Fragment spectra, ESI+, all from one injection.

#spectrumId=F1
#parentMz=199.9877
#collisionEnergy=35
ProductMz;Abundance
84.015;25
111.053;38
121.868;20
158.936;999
Reads as inorganic or metal-containing ion. This scan alone may not settle the call. tR 36.9 min.

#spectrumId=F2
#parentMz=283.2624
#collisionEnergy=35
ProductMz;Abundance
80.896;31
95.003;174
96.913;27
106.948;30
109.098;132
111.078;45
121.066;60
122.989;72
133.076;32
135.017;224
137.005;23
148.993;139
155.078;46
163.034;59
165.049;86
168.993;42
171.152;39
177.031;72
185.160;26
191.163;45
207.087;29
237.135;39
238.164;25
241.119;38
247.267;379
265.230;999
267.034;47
Best ion formula, uncertain: C18H35O2+. This scan alone may not settle the call. Some main peaks are unassigned, so the spectrum may be mixed. tR 37.0 min.

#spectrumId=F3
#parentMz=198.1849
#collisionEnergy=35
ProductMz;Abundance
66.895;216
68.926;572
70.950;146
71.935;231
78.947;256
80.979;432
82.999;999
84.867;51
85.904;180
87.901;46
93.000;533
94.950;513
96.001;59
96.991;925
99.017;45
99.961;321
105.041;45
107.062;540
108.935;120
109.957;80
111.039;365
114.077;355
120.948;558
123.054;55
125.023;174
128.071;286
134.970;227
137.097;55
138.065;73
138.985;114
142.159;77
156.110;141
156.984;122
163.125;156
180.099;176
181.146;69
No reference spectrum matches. No confident formula. tR 37.3 min.

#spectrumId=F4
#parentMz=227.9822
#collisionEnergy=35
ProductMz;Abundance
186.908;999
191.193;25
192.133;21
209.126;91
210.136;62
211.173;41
Reads as inorganic or metal-containing ion. This scan alone may not settle the call. tR 36.9 min.

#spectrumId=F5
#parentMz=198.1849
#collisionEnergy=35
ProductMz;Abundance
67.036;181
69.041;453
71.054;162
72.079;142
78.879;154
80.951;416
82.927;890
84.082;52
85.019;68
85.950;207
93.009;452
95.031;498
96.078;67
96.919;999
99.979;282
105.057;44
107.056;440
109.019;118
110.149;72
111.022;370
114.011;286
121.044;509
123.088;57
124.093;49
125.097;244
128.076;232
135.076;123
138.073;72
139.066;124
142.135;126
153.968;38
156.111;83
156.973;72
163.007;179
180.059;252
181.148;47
Best ion formula, uncertain: C12H24NO+. Some main peaks are unassigned, so the spectrum may be mixed. tR 37.7 min.

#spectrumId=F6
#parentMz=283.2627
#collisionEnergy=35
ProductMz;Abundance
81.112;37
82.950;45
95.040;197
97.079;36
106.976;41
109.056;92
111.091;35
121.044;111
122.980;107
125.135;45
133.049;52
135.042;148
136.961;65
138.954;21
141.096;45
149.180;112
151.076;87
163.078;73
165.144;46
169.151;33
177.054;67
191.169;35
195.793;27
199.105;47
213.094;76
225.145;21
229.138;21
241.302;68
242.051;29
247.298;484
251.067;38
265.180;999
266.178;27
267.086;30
Best ion formula, uncertain: C18H35O2+. This scan alone may not settle the call. Some main peaks are unassigned, so the spectrum may be mixed. The spectrum may be mixed. tR 37.9 min.

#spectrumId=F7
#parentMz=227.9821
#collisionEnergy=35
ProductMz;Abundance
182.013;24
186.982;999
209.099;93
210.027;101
Reads as inorganic or metal-containing ion. tR 37.3 min.

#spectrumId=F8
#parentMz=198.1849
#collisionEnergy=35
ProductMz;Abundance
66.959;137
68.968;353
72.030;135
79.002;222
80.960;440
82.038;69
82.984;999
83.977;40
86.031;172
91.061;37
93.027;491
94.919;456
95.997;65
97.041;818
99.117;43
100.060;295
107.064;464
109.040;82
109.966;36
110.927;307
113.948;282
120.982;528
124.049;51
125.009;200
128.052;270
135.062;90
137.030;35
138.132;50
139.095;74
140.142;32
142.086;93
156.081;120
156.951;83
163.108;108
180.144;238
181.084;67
Best ion formula, uncertain: C12H24NO+. Some main peaks are unassigned, so the spectrum may be mixed. tR 38.1 min.

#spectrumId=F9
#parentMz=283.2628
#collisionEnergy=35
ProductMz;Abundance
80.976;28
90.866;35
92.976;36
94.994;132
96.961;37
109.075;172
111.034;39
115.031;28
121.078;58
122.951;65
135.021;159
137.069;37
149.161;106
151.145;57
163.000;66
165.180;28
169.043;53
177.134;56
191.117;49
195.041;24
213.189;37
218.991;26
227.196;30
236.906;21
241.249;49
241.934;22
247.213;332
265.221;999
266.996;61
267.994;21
Best ion formula, uncertain: C18H35O2+. This scan alone may not settle the call. Some main peaks are unassigned, so the spectrum may be mixed. tR 37.9 min.

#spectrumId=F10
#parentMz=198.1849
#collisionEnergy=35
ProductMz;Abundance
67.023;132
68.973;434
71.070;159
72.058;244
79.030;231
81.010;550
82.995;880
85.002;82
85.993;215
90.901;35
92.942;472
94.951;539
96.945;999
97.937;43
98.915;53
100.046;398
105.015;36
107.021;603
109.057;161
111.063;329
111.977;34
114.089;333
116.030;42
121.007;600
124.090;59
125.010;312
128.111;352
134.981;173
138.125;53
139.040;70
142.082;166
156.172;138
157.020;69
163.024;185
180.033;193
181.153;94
Best ion formula, uncertain: C12H24NO+. Some main peaks are unassigned, so the spectrum may be mixed. tR 37.3 min.

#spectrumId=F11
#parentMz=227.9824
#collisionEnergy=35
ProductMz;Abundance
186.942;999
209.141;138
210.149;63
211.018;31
Reads as inorganic or metal-containing ion. This scan alone may not settle the call. tR 37.4 min.

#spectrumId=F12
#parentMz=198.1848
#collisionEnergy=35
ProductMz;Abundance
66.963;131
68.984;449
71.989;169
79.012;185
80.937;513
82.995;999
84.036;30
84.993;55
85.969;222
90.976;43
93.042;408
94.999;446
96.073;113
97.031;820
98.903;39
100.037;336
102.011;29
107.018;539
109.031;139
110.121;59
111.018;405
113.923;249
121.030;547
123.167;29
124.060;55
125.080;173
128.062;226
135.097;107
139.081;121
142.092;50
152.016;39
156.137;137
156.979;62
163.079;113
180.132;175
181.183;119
Best ion formula, uncertain: C12H24NO+. Some main peaks are unassigned, so the spectrum may be mixed. tR 36.9 min.

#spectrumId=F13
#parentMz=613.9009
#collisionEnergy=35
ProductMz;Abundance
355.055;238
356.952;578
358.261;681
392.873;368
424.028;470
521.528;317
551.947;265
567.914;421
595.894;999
Reads as inorganic or metal-containing ion. The spectrum may be mixed. tR 37.9 min.

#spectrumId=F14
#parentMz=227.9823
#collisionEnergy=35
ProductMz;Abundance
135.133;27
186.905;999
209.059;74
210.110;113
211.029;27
Reads as inorganic or metal-containing ion. This scan alone may not settle the call. tR 36.9 min.

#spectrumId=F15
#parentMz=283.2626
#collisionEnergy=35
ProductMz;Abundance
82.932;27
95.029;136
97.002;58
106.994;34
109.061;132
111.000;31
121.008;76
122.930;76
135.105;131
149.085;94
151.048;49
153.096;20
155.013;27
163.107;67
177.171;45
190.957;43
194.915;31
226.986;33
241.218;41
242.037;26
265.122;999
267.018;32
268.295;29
Best ion formula, uncertain: C18H35O2+. This scan alone may not settle the call. Some main peaks are unassigned, so the spectrum may be mixed. tR 37.1 min.

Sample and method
MS platform: LTQ-FT (Thermo Fisher Scientific)
Sample: a blank or control run
Dataset: LC-MS analysis of parsley
